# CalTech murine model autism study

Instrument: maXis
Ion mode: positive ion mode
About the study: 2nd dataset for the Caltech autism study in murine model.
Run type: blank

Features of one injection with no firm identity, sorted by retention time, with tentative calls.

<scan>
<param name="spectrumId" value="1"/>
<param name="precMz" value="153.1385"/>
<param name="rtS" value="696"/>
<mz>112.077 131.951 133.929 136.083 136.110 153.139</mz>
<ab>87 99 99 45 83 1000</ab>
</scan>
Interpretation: Composition C9H17N2+; not identified further.

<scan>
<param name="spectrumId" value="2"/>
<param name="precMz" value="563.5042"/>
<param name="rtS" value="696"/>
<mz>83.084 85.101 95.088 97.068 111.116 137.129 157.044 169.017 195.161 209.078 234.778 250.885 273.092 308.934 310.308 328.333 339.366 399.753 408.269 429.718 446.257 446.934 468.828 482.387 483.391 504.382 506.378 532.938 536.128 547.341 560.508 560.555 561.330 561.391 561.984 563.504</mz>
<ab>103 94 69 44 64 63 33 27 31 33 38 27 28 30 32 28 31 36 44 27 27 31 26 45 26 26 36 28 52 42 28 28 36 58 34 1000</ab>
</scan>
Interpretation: No formula scored well. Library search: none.

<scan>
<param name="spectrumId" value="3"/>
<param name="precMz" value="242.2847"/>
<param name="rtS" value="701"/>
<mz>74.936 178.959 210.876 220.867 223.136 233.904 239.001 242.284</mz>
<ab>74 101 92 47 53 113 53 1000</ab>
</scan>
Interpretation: Tentative composition C16H36N+.

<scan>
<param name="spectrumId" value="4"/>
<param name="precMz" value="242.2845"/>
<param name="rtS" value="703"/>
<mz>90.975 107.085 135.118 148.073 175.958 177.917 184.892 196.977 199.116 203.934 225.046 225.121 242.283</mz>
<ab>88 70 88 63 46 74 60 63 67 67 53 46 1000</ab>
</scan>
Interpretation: Tentative composition C16H36N+.

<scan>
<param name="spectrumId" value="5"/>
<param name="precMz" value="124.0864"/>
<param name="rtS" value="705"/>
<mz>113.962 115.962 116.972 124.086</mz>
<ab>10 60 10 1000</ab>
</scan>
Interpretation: Tentative composition C6H10N3+.

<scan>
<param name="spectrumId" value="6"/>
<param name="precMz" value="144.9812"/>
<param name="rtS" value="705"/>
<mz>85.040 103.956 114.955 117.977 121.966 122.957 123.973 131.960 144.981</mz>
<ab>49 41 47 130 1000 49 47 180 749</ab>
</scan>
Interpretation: Reads as inorganic or metal-containing ion. Estimated probability 0.80.

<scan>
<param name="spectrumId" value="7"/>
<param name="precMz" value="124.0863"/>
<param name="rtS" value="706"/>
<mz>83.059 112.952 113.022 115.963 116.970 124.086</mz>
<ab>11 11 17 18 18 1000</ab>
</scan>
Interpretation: Composition C6H10N3+; not identified further. This scan alone may not settle the call.

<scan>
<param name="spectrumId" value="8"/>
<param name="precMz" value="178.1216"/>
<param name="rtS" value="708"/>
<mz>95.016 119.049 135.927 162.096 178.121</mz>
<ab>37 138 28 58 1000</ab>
<ion>"" "C8H7O+ (C3H9N lost)" "" "" "C11H16NO+ precursor"</ion>
</scan>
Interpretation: Tentative composition C11H16NO+. Estimated probability 0.85.

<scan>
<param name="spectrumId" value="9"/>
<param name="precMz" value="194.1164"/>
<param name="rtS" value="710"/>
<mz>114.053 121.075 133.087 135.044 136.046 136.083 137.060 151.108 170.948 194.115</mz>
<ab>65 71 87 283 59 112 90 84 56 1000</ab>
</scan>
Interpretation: Composition C11H16NO2+; not identified further. This scan alone may not settle the call.

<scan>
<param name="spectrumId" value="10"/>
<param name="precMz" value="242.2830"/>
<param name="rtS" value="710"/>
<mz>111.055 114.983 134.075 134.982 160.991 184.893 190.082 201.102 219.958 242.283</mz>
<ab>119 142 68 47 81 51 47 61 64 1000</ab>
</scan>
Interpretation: Tentative composition C16H36N+.

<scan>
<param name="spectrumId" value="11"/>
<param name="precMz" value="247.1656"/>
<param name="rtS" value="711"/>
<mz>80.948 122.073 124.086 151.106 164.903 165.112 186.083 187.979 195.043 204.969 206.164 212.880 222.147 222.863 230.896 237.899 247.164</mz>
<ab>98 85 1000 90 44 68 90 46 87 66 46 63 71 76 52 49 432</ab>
<ion>"" "" "C6H10N3+ (C6H9N3 lost)" "" "" "C8H13N4+ (C4H6N2 lost)" "" "" "" "" "" "" "" "" "" "" "C12H19N6+ precursor"</ion>
</scan>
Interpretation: Tentative composition C12H19N6+. This scan alone may not settle the call. Estimated probability 0.90.

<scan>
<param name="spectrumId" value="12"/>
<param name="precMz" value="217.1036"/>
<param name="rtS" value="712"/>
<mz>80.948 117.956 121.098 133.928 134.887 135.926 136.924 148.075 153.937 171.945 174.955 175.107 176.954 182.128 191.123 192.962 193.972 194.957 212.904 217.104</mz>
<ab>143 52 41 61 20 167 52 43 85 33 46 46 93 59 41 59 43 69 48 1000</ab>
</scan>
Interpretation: Reads as inorganic or metal-containing ion. This scan alone may not settle the call. Estimated probability 0.77.

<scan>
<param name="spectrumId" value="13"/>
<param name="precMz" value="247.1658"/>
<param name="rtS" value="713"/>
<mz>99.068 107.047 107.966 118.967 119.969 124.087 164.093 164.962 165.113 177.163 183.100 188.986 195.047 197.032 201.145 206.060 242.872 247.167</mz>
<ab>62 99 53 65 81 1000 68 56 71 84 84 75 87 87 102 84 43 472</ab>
<ion>"" "" "" "" "" "C6H10N3+ (C6H9N3 lost)" "C7H10N5+ (C5H9N lost)" "" "C8H13N4+ (C4H6N2 lost)" "" "" "" "" "" "" "" "" "C12H19N6+ precursor"</ion>
</scan>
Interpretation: Tentative composition C12H19N6+. This scan alone may not settle the call. Estimated probability 0.90.

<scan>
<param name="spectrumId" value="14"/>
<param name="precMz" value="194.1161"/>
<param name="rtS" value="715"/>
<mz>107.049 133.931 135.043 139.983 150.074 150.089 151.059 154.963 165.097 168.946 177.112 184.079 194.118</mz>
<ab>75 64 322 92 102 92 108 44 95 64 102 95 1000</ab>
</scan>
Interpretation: Composition C11H16NO2+; not identified further. This scan alone may not settle the call.

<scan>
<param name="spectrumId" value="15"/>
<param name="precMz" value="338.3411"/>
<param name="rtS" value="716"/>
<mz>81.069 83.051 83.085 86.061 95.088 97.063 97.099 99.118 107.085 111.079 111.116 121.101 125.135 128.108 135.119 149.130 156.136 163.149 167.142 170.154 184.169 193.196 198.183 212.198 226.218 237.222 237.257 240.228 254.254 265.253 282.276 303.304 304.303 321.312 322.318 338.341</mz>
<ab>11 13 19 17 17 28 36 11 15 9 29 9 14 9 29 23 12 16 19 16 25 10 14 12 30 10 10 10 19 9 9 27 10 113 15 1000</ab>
<ion>"C6H9+" "" "C6H11+" "C4H8NO+" "" "C6H9O+" "" "C7H15+" "C8H11+" "C7H11O+" "C8H15+" "C9H13+" "" "C7H14NO+" "" "" "" "C12H19+ (C10H25NO lost)" "C11H19O+ (C11H25N lost)" "C10H20NO+ (C12H24 lost)" "C11H22NO+ (C11H22 lost)" "" "C12H24NO+ (C10H20 lost)" "" "C14H28NO+ (C8H16 lost)" "C16H29O+ (C6H15N lost)" "C17H33+ (C5H11NO lost)" "" "" "C18H33O+ (C4H11N lost)" "" "C22H39+ (H2O + NH3 lost)" "" "C22H41O+ (NH3 lost)" "" "C22H44NO+ precursor"</ion>
</scan>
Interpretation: Probably FA 22:1 amide, C22H43NO, as [M+H]+. Estimated probability 0.74.

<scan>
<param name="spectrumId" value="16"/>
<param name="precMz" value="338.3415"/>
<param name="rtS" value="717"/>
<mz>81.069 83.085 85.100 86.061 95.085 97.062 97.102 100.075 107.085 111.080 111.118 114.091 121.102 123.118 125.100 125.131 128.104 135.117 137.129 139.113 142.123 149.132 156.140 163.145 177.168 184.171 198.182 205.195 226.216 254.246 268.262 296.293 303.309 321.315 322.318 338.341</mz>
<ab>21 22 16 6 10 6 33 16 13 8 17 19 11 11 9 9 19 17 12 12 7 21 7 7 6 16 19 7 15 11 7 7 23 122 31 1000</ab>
<ion>"C6H9+" "C6H11+" "C6H13+" "C4H8NO+" "C7H11+" "" "C7H13+" "C5H10NO+" "C8H11+" "C7H11O+" "C8H15+" "C6H12NO+" "C9H13+" "" "" "" "" "C10H15+" "" "C9H15O+ (C13H29N lost)" "C8H16NO+ (C14H28 lost)" "C11H17+ (C11H27NO lost)" "" "" "" "" "" "" "C14H28NO+ (C8H16 lost)" "C16H32NO+ (C6H12 lost)" "C17H34NO+ (C5H10 lost)" "C19H38NO+ (C3H6 lost)" "" "C22H41O+ (NH3 lost)" "" "C22H44NO+ precursor"</ion>
</scan>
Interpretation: Ion C22H44NO+, likely [M+H]+ of C22H43NO; structure open. Likely class: Fatty Acyls. Estimated probability 0.85.
